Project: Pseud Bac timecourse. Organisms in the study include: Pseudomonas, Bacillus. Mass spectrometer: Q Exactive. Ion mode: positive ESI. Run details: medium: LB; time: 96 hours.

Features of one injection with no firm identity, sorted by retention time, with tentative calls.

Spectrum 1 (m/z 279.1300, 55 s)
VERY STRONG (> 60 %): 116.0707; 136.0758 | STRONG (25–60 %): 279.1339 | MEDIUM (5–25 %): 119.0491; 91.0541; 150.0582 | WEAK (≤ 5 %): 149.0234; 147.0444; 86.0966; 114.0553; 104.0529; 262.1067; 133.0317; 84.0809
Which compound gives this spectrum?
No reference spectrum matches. Candidate ion formulas, none certain: C9H19N4O6+ (82% of fragment height). Top candidate: [M+H]+ of C9H18N4O6. Assuming C9H19N4O6+: fragments: 136.0758 C8H10NO+, 116.0707 C5H10NO2+, 91.0541 C7H7+.

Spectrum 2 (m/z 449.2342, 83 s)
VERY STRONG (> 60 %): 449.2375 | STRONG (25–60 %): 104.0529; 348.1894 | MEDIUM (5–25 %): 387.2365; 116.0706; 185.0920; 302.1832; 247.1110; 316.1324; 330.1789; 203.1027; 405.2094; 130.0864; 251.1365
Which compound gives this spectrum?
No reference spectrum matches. Formula: undetermined. Low-mass fragments fit 130.0864 C6H12NO2+, 116.0706 C5H10NO2+.

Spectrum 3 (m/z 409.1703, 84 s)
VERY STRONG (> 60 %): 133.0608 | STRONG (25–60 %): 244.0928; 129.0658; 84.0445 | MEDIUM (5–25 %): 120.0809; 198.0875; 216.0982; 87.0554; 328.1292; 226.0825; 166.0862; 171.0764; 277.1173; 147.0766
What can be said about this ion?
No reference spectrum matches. Candidate ion formulas, none certain: C18H25N4O7+ (97% of fragment height). Low-mass fragments fit 171.0764 C7H11N2O3+, 147.0766 C5H11N2O3+, 129.0658 C5H9N2O2+, 120.0809 C8H10N+, 87.0554 C3H7N2O+, 84.0445 C4H6NO+. Possible markers: 84.0445 (glutamate or glutamine fragment).

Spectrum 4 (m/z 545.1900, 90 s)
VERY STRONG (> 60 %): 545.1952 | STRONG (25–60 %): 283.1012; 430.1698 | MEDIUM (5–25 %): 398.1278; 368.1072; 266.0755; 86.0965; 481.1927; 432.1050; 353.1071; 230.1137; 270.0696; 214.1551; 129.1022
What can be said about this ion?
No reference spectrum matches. Formula: undetermined. Low-mass fragments fit 86.0965 C5H12N+. Possible markers: 86.0965 (leucine or isoleucine immonium).

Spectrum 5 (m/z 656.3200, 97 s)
VERY STRONG (> 60 %): 157.0973 [C7H13N2O2+] | STRONG (25–60 %): 656.3237 [C28H46N7O11+ precursor]; 227.1028 [C10H15N2O4+]; 185.0921 [C8H13N2O3+]; 411.1880; 524.2723 [C24H38N5O8+]; 244.1289 [C10H18N3O4+] | MEDIUM (5–25 %): 199.1074 [C9H15N2O3+]; 472.2395 [C20H34N5O8+]; 282.1447 [C13H20N3O4+]; 569.2934 [C25H41N6O9+ (loss of C3H5NO2)]; 133.0610 [C4H9N2O3+]; 86.0965 [C5H12N+]; 340.1863 [C16H26N3O5+]
Which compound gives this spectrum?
Tentatively CCC(C)C(NC(=O)C(CCC(=O)O)NC(=O)C1CCCN1C(=O)C1CCCN1C(=O)C(N)CO)C(=O)NC(CC(N)=O)C(=O)O or a related isomer (C28H45N7O11, [M+H]+). Likely class: Polypeptides. Estimated probability 0.50.
Candidates for C28H45N7O11 [M+H]+, with the chance of each: CCC(C)C(NC(=O)C(CCC(=O)O)NC(=O)C1CCCN1C(=O)C1CCCN1C(=O)C(N)CO)C(=O)NC(CC(N)=O)C(=O)O: 0.28; other: 0.72

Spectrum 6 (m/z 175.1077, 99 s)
VERY STRONG (> 60 %): 86.0965 [C5H12N+ (loss of C2H3NO3)] | MEDIUM (5–25 %): 129.1022 [C6H13N2O+ (loss of CH2O2)]; 132.1019 [C6H14NO2+ (loss of HNCO)] | WEAK (≤ 5 %): 88.0216; 130.0322
Best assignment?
Tentatively 2-(carbamoylamino)-3-methylpentanoic acid, CCC(C)C(NC(N)=O)C(=O)O or a related isomer (C7H14N2O3, [M+H]+). Likely class: Carboxylic acids and derivatives. Estimated probability 0.51.
Candidates for C7H14N2O3 [M+H]+, with the chance of each: 2-(carbamoylamino)-3-methylpentanoic acid, CCC(C)C(NC(N)=O)C(=O)O: 0.40; CC(C)CC(NC(N)=O)C(=O)O: 0.04; other: 0.56

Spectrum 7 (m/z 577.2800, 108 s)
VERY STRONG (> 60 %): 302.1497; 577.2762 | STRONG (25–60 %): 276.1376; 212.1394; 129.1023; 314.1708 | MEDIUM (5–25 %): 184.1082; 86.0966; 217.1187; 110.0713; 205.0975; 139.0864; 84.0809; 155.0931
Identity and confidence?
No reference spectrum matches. Formula: undetermined. Low-mass fragments fit 129.1023 C6H13N2O+, 110.0713 C5H8N3+, 86.0966 C5H12N+, 84.0809 C5H10N+. Possible markers: 110.0713 (histidine immonium), 86.0966 (leucine or isoleucine immonium), 84.0809 (lysine or pipecolate immonium).

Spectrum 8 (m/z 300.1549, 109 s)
VERY STRONG (> 60 %): 86.0966 [C5H12N+] | STRONG (25–60 %): 132.1020 [C6H14NO2+] | MEDIUM (5–25 %): 84.0446 [C4H6NO+]; 169.0609 [C7H9N2O3+]; 143.1180 [C7H15N2O+]; 189.1235 [C8H17N2O3+]; 141.0658 [C6H9N2O2+]; 254.1499 [C12H20N3O3+ (loss of CH2O2)] | WEAK (≤ 5 %): 113.0710; 96.0444; 75.0555; 171.1129; 124.0393
Which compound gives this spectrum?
Likely formula C13H21N3O5 ([M+H]+, ion C13H22N3O5+). Likely class: Carboxylic acids and derivatives. Estimated probability 0.88.
Candidates for C13H21N3O5 [M+H]+, with the chance of each: CC(C)CC(NC(=O)CNC(=O)C1CCC(=O)N1)C(=O)O (in silico): 0.15; other: 0.85

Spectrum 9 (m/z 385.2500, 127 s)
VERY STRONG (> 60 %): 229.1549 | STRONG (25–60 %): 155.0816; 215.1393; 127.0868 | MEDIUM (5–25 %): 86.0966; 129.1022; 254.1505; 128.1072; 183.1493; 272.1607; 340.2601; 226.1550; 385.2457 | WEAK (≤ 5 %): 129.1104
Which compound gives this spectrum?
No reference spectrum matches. Candidate ion formulas, none certain: C23H33N2O3+ (76% of fragment height). Low-mass fragments fit 128.1072 C7H14NO+, 127.0868 C6H11N2O+, 86.0966 C5H12N+. Possible markers: 86.0966 (leucine or isoleucine immonium).

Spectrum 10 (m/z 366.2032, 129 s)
VERY STRONG (> 60 %): 86.0966 [C5H12N+]; 166.0864 [C9H12NO2+]; 201.1234 [C9H17N2O3+] | STRONG (25–60 %): 253.1180 [C12H17N2O4+]; 173.1287 [C8H17N2O2+]; 120.0808 [C8H10N+] | MEDIUM (5–25 %): 207.1128 [C11H15N2O2+]; 128.1069 [C7H14NO+]; 155.1180 [C8H15N2O+]; 125.1072 [C7H13N2+]; 267.1331 [C13H19N2O4+ (loss of C5H9NO)]; 366.2065 [C18H28N3O5+ precursor] | WEAK (≤ 5 %): 348.1913; 110.0715
What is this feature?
Tentatively Leu-Ser-Phe, CC(C)CC(N)C(=O)NC(CO)C(=O)NC(Cc1ccccc1)C(=O)O or a related isomer (C18H27N3O5, [M+H]+). Likely class: Polypeptides. Estimated probability 0.53.
Candidates for C18H27N3O5 [M+H]+, with the chance of each: Leu-Ser-Phe, CC(C)CC(N)C(=O)NC(CO)C(=O)NC(Cc1ccccc1)C(=O)O: 0.32; Ile-Ser-Phe, CCC(C)C(N)C(=O)NC(CO)C(=O)NC(Cc1ccccc1)C(=O)O: 0.10; other: 0.58

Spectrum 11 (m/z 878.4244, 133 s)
VERY STRONG (> 60 %): 878.4230 [C37H61N9NaO14+ precursor] | MEDIUM (5–25 %): 491.2229; 519.2167; 861.3970 [C37H58N8NaO14+ (loss of NH3)]; 749.3802 [C32H54N8NaO11+] | WEAK (≤ 5 %): 474.1969; 562.3187; 408.1888; 703.3821; 676.1151; 686.3487; 443.1994; 447.1660; 115.9972 [C3H2NO4+]
Annotation?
Likely formula C37H61N9O14 ([M+Na]+, ion C37H61N9NaO14+). Likely class: Carboxylic acids and derivatives. This ion alone may not settle the call. Estimated probability 0.76.

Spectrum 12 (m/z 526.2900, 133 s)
VERY STRONG (> 60 %): 169.1337 [C9H17N2O+] | STRONG (25–60 %): 314.2072 [C15H28N3O4+]; 197.1285 [C10H17N2O2+] | MEDIUM (5–25 %): 381.2136 [C18H29N4O5+]; 310.1395 [C14H20N3O5+]; 292.1291 [C14H18N3O4+]; 409.2086 [C19H29N4O6+]; 266.1137 [C12H16N3O4+]; 183.1493 [C10H19N2O+]; 413.2382 [C19H33N4O6+] | WEAK (≤ 5 %): 211.1441; 217.1554; 337.1875; 140.0708
What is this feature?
Likely formula C24H39N5O8 ([M+H]+, ion C24H40N5O8+). Estimated probability 0.89.
Candidates for C24H39N5O8 [M+H]+, with the chance of each: CC(C)C(NC(=O)C(NC(=O)C1CCCN1C(=O)C(NC(=O)C1CCC(=O)N1)C(C)O)C(C)C)C(=O)O (in silico): 0.15; other: 0.85

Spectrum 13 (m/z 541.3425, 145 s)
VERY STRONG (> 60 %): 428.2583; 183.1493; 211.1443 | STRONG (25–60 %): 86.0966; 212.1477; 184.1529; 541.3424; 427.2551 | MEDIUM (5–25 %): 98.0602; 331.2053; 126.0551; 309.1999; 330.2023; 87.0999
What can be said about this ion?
Likely formula C26H45N5O7 ([M+H]+, ion C26H46N5O7+). Likely class: Polypeptides. What was isolated is the M+1 isotope of that ion. Estimated probability 0.89.

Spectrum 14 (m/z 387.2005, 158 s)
VERY STRONG (> 60 %): 360.1897 [C17H27N3NaO4+ (loss of HCN)] | MEDIUM (5–25 %): 387.2015 [C18H28N4NaO4+ precursor]; 241.1548 [C12H21N2O3+]; 247.1051 [C11H16N2NaO3+]; 249.1215 [C11H18N2NaO3+]; 229.0953 [C11H14N2NaO2+] | WEAK (≤ 5 %): 84.0810 [C5H10N+]; 203.1153; 277.1155; 86.0965; 338.2057; 179.1169; 204.0312; 91.9084
Which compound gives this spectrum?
Tentative composition C18H28N4NaO4+. This ion alone may not settle the call. Estimated probability 0.83.

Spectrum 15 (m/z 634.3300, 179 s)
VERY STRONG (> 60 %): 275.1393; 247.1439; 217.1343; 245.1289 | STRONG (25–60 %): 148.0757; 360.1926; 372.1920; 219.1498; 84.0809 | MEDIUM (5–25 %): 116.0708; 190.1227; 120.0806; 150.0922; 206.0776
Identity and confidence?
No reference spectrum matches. Formula: undetermined. Low-mass fragments fit 150.0922 C9H12NO+, 120.0806 C8H10N+, 116.0708 C5H10NO2+, 84.0809 C5H10N+. Possible markers: 84.0809 (lysine or pipecolate immonium).
